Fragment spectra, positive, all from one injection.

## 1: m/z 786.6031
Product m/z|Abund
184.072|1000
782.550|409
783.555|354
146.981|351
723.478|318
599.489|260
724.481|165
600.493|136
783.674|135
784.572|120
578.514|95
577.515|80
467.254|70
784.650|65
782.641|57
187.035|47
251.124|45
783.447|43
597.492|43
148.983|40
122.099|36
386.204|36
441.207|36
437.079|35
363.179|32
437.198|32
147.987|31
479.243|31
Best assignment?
Composition C44H85NO8P+; not identified further. This scan alone may not settle the call. Much of the strong signal is not assigned to this ion. It comes off at 708 s.

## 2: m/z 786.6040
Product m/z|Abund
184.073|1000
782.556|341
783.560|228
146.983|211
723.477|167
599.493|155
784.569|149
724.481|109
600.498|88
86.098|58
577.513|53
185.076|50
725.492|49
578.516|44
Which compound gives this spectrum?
Composition C44H85NO8P+; not identified further. Much of the strong signal is not assigned to this ion. It comes off at 721 s.

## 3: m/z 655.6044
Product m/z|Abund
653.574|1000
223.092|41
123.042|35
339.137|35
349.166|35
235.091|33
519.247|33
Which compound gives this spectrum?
Tentative composition C42H80NaO3+. Another ion of the same compound would help confirm this. It comes off at 714 s.

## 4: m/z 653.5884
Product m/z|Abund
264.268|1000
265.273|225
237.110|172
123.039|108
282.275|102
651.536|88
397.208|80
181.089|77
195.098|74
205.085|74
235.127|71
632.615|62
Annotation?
Tentative composition C42H78NaO3+. Another ion of the same compound would help confirm this. Much of the strong signal is not assigned to this ion. It comes off at 702 s.

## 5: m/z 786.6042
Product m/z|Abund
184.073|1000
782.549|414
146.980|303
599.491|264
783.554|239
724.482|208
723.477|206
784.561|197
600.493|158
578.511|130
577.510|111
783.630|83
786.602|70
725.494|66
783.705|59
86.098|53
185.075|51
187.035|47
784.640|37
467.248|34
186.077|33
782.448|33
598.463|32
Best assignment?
Composition C44H85NO8P+; not identified further. It comes off at 714 s.

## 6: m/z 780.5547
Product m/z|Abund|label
721.470|1000|
146.982|971|C2H5NaO4P+
597.479|930|
722.473|459|
184.073|433|
598.483|373|
575.497|361|
723.481|259|C38H71NNaO8P+•
86.098|205|
599.494|182|
576.503|130|
724.488|104|C38H72NNaO8P+ loss of C4H8
577.507|87|
465.234|70|
600.495|68|
Annotation?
Composition C42H80NNaO8P+; not identified further. Class: Glycerophospholipids. Estimated probability 0.98. It comes off at 724 s.

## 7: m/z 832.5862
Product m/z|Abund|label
649.508|1000|
773.497|851|
146.983|551|C2H5NaO4P+
184.073|537|
774.506|381|C42H74NNaO8P+ loss of C4H10
650.518|359|
651.522|353|
775.513|325|C42H75NNaO8P+•
830.561|250|
776.521|185|C42H76NNaO8P+ loss of C4H8
627.524|181|
780.544|162|
86.098|162|
771.479|126|
647.494|112|
652.534|83|
185.073|73|
772.486|70|
721.472|65|
597.487|63|
648.505|62|C37H72NNaO4P+
341.300|60|
652.594|58|
489.231|45|
216.924|42|
629.562|40|
772.557|40|C44H80NNaO6P+ loss of C2H4O2
628.530|38|
Identity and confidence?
Tentative composition C46H84NNaO8P+. Class: Glycerophospholipids. Estimated probability 0.61. It comes off at 724 s.

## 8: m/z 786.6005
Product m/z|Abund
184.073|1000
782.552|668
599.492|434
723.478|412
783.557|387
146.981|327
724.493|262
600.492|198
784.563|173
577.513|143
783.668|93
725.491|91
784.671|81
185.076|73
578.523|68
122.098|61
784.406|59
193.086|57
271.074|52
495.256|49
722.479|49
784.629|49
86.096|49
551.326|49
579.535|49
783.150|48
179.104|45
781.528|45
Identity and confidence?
Composition C44H85NO8P+; not identified further. It comes off at 710 s.

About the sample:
Organism or sample type: Homo sapiens
MS platform: maXis
Study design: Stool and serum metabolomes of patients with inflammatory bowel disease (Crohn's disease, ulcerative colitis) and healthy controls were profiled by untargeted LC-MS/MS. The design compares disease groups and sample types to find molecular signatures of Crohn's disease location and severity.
Sample: material: blood serum; clinical group: inflammatory bowel disease
Dataset: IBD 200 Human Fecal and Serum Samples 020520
